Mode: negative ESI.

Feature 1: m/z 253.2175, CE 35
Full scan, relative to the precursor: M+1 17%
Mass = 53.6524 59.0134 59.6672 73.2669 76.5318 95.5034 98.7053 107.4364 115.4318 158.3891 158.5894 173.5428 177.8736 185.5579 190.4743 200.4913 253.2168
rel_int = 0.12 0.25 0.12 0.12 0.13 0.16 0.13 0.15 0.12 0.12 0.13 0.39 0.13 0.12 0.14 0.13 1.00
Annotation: Tentative composition C16H29O2-. A better scan would help confirm this. Some main peaks are unassigned, so the spectrum may be mixed. Retention time: 20.9 min.

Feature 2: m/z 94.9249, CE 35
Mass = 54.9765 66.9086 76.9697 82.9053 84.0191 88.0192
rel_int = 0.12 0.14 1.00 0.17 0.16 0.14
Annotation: Likely inorganic or metal-containing ion. Retention time: 20.9 min.

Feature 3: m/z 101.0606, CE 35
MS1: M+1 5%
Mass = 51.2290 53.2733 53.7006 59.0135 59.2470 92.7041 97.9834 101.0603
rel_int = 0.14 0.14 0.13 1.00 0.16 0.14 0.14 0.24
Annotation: C5H9O2-; most likely C5H10O2 as [M-H]-. No structure assigned. A better scan would help confirm this. Retention time: 21.0 min.
Assigned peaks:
- 101.0603 = precursor
- 59.0135 = C2H3O2- (C3H6 lost)

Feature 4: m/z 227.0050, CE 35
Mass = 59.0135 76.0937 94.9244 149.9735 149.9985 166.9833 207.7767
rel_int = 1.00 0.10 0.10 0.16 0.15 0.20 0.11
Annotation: Ranked ion formulas (unconfirmed): C6H11O5S2- (57% of fragment height). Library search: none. The spectrum may be mixed. Retention time: 20.9 min.

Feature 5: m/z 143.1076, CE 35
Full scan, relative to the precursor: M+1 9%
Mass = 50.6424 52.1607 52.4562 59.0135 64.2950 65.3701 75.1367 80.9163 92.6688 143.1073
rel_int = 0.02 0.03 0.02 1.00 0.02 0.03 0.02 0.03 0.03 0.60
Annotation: C8H15O2-; most likely C8H16O2 as [M-H]-. No structure assigned. Retention time: 21.1 min.
Assigned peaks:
- 143.1073 = precursor
- 59.0135 = C2H3O2- (C6H12 lost)
Possible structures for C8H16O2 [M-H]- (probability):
- octanoate, CCCCCCCC(=O)O 0.27
- Hexyl acetate, CCCCCCOC(C)=O 0.06
- other 0.67

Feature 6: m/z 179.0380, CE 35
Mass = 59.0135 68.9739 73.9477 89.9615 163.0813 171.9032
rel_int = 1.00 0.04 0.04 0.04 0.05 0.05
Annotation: C6H11O4S-; most likely C6H12O4S as [M-H]-. No structure assigned. A better scan would help confirm this. Retention time: 21.0 min.
Assigned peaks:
- 59.0135 = C2H3O2-

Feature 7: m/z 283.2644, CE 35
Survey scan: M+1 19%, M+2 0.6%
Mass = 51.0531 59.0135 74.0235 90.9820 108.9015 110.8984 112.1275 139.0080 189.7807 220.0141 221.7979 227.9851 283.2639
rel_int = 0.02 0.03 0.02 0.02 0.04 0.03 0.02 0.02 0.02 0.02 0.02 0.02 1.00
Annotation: Tentative composition C18H35O2-. Retention time: 20.8 min.

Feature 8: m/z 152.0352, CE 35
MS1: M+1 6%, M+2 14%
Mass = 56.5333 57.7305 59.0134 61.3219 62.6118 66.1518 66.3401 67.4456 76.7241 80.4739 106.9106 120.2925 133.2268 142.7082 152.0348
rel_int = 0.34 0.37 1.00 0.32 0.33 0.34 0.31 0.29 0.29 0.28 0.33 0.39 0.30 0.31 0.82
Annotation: The ion is C7H6NO3-. A better scan would help confirm this. Some main peaks are unassigned, so the spectrum may be mixed. Retention time: 21.0 min.

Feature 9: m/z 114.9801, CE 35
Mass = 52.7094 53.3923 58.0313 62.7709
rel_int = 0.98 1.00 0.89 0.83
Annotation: Tentative composition CH4ClO4-. Another ion of the same compound would help confirm this. Some main peaks are unassigned, so the spectrum may be mixed. The spectrum may be mixed. Retention time: 20.8 min.

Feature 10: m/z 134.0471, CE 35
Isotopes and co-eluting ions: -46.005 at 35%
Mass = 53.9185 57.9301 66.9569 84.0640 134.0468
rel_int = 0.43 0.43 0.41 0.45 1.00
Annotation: Tentative composition C5H4N5-. A better scan would help confirm this. Some main peaks are unassigned, so the spectrum may be mixed. Retention time: 21.0 min.

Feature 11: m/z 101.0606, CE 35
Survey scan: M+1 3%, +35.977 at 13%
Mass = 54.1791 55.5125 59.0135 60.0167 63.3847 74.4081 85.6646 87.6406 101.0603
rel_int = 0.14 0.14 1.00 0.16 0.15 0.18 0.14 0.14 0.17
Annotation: C5H9O2-; most likely C5H10O2 as [M-H]-. No structure assigned. Retention time: 20.9 min.

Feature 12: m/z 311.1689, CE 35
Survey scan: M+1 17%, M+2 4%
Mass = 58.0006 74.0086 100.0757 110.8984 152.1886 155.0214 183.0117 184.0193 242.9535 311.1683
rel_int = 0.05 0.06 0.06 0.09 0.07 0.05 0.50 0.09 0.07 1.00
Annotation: Tentative composition C17H27O3S-. Retention time: 20.8 min.
Assigned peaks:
- 311.1683 = precursor
- 184.0193 = C8H8O3S-•
- 183.0117 = C8H7O3S-
Possible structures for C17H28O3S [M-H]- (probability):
- 4-undecan-3-ylbenzenesulfonic acid, CCCCCCCCC(CC)c1ccc(S(=O)(=O)O)cc1 0.16
- C11-LAS, CCCCCCC(CCCC)c1ccc(S(=O)(=O)O)cc1 0.06
- 4-undecylbenzenesulfonic acid, CCCCCCCCCCCc1ccc(S(=O)(=O)O)cc1 0.05
- 4-undecan-2-ylbenzenesulfonic acid, CCCCCCCCCC(C)c1ccc(S(=O)(=O)O)cc1 0.04
- other 0.69

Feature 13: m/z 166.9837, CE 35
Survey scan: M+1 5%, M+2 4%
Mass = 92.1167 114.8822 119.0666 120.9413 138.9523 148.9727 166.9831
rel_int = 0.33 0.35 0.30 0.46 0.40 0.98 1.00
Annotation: Likely inorganic or metal-containing ion. A better scan would help confirm this. Retention time: 20.8 min.

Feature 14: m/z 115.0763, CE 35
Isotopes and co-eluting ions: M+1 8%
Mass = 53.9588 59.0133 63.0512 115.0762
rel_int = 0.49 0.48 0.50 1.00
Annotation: The ion is C6H11O2-. A better scan would help confirm this. Retention time: 20.8 min.

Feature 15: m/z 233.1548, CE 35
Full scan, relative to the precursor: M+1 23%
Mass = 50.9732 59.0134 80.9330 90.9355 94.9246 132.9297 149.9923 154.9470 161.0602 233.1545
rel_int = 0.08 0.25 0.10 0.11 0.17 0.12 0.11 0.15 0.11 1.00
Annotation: Tentative composition C15H21O2-. Retention time: 21.1 min.

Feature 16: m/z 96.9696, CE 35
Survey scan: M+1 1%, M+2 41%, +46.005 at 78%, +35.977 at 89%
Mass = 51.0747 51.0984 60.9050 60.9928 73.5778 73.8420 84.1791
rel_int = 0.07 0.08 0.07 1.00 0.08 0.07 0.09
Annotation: Tentative composition CH2ClO3-. A better scan would help confirm this. Retention time: 20.9 min.
Assigned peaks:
- 60.9928 = CHO3- (HCl lost)
Possible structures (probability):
- Carbonic acid, O=C(O)O as [M+Cl]- 0.20
- chloromethanetriol, OC(O)(O)Cl as [M-H]- 0.09
- other 0.71

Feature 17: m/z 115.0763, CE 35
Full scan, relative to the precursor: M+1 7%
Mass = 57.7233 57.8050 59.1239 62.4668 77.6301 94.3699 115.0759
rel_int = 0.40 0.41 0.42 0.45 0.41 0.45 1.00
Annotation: Tentative composition C6H11O2-. A better scan would help confirm this. Some main peaks are unassigned, so the spectrum may be mixed. Retention time: 20.9 min.

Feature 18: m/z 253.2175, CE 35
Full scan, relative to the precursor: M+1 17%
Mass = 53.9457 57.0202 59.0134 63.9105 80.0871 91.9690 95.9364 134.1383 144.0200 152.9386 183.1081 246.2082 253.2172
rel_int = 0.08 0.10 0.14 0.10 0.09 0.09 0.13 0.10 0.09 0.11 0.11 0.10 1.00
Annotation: Tentative composition C16H29O2-. Retention time: 21.0 min.

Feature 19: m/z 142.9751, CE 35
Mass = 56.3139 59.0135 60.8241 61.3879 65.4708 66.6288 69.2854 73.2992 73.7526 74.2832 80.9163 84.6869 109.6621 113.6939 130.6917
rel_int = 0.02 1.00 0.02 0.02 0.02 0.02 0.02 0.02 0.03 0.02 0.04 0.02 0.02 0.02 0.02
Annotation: Tentative composition C2H4ClO5-. Another ion of the same compound would help confirm this. The spectrum may be mixed. Retention time: 21.0 min.

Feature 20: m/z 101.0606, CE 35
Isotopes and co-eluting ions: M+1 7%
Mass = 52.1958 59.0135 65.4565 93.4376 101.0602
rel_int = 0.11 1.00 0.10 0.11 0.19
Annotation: C5H9O2-; most likely C5H10O2 as [M-H]-. No structure assigned. A better scan would help confirm this. Retention time: 21.1 min.
Assigned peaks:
- 101.0602 = precursor
- 59.0135 = C2H3O2- (C3H6 lost)

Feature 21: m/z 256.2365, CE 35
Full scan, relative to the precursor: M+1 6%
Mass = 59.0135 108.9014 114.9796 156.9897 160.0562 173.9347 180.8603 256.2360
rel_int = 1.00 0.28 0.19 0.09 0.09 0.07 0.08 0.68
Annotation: C16H31O2-; most likely C16H32O2 as [M-H]-. No structure assigned. The selected precursor is its M+1 isotope peak. Retention time: 20.8 min.

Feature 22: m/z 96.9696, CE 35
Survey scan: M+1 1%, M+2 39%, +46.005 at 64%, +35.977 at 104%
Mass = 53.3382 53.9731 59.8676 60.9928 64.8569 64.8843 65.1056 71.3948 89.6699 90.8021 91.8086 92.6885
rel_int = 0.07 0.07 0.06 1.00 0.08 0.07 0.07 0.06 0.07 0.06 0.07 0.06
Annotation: Tentative composition CH2ClO3-. A better scan would help confirm this. Retention time: 20.8 min.
Assigned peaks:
- 60.9928 = CHO3- (HCl lost)
Possible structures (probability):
- Carbonic acid, O=C(O)O as [M+Cl]- 0.20
- chloromethanetriol, OC(O)(O)Cl as [M-H]- 0.09
- other 0.71

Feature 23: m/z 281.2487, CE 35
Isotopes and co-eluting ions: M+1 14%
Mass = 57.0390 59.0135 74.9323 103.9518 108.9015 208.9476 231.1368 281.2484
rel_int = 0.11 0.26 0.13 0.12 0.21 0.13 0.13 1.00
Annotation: Tentative composition C18H33O2-. Retention time: 20.9 min.

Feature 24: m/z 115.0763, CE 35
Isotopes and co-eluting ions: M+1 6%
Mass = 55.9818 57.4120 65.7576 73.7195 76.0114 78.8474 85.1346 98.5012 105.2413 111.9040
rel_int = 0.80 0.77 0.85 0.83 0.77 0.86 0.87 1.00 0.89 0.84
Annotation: Tentative composition C6H11O2-. A better scan would help confirm this. Some main peaks are unassigned, so the spectrum may be mixed. Retention time: 20.9 min.

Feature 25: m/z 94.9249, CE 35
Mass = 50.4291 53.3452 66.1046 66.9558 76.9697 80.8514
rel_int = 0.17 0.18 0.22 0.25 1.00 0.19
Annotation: Likely inorganic or metal-containing ion. A better scan would help confirm this. Retention time: 21.0 min.

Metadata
Sample origin: Vibrio cholerae
MS platform: Thermo Fusion Orbitrap
Run details: material: bacterial cells; strain: N16961 background; method: hilic neg; sample source: Bacterial origin; factor: mutanat
Dataset: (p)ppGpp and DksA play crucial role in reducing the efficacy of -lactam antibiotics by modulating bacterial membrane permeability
